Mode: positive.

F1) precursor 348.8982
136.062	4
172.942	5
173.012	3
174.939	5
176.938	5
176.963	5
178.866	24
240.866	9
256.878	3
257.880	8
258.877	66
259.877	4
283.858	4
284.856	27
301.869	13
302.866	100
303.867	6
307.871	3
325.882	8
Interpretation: Reads as inorganic or metal-containing ion. (p = 0.80). It comes off at 19 s.

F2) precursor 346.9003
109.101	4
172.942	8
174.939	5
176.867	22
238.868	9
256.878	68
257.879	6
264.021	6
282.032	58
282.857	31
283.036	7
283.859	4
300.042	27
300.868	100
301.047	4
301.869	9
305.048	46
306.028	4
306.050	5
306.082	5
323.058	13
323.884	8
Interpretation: Reads as inorganic or metal-containing ion. This scan alone may not settle the call. (p = 0.71). It comes off at 20 s.

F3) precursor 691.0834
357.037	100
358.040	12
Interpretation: [2M+Na]+ of C13H16Cl2N2O4; best candidate, uncertain: CC(=O)Nc1ccc(C(O)C(CO)NC(=O)C(Cl)Cl)cc1. Another ion of the same compound would help confirm this. (p = 0.56). It comes off at 106 s.

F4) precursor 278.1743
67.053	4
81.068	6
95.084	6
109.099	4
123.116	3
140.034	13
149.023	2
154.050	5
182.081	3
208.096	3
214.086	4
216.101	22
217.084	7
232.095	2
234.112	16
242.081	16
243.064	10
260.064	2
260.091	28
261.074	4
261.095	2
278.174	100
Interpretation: Ion C16H24NO3+, likely [M+H]+ of C16H23NO3; structure open. It comes off at 144 s.

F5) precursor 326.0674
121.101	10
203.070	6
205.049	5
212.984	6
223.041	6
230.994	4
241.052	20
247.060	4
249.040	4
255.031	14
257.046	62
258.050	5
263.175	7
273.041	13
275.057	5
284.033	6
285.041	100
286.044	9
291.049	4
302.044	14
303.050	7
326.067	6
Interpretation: Likely iron adduct ion: FeC13H20NO5+. (p = 0.72). It comes off at 162 s.

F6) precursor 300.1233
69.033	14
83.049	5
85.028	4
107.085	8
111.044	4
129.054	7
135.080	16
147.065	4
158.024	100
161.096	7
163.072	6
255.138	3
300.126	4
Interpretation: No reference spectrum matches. Formula candidates: C12H23NNaO4S+ (78% of fragment height). Small ions: 135.080 C9H11O+, 129.054 C6H9O3+, 107.085 C8H11+, 69.033 C4H5O+. It comes off at 202 s.

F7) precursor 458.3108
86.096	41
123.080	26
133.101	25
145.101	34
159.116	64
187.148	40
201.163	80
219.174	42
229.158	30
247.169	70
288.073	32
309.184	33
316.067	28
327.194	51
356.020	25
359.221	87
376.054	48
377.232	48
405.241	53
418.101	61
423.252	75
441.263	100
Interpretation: The ion is C24H44NO7+. (p = 0.99). It comes off at 222 s.
Assigned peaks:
- m/z 123.080 C8H11O+
- m/z 133.101 C10H13+
- m/z 145.101 C11H13+
- m/z 159.116 C12H15+
- m/z 187.148 C14H19+
- m/z 201.163 C15H21+
- m/z 219.174 C15H23O+
- m/z 229.158 C16H21O+
- m/z 247.169 C16H23O2+
- m/z 327.194 C21H27O3+
- m/z 359.221 C22H31O4+ (loss of C2H13NO3)
- m/z 377.232 C22H33O5+ (loss of C2H11NO2)

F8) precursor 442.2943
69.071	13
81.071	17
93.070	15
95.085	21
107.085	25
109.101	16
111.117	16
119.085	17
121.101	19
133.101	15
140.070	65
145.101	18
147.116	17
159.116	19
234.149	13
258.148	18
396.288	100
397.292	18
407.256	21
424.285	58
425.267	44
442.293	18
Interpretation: Ion C27H40NO4+, likely [M+H]+ of C27H39NO4; structure open. (p = 0.83). It comes off at 308 s.
Chance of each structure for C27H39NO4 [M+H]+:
- CCCN1C(=O)C2C3CC4C5(C)CCCC(C)(C(=O)O)C5CCC4(C=C3C(C)C)C2C1=O (in silico), p=0.10
- none of these, p=0.90
Assigned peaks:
- m/z 69.071 C5H9+
- m/z 81.071 C6H9+
- m/z 93.070 C7H9+
- m/z 95.085 C7H11+
- m/z 107.085 C8H11+
- m/z 109.101 C8H13+
- m/z 111.117 C8H15+
- m/z 119.085 C9H11+
- m/z 133.101 C10H13+
- m/z 140.070 C7H10NO2+
- m/z 145.101 C11H13+
- m/z 147.116 C11H15+
- m/z 159.116 C12H15+
- m/z 234.149 C14H20NO2+
- m/z 258.148 C16H20NO2+
- m/z 396.288 C26H38NO2+ (loss of CH2O2)
- m/z 425.267 C27H37O4+ (loss of NH3)
- m/z 442.293 C27H40NO4+ precursor

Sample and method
Sample origin: Alternaria
MS platform: Q Exactive
Extract: ethyl acetate
Time: 3 weeks
Material: fungal culture extract
Method: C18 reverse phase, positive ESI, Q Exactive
Title: Chemical and Genetic Fungal Diversity
Keywords: LCMS, ALTERNARIA
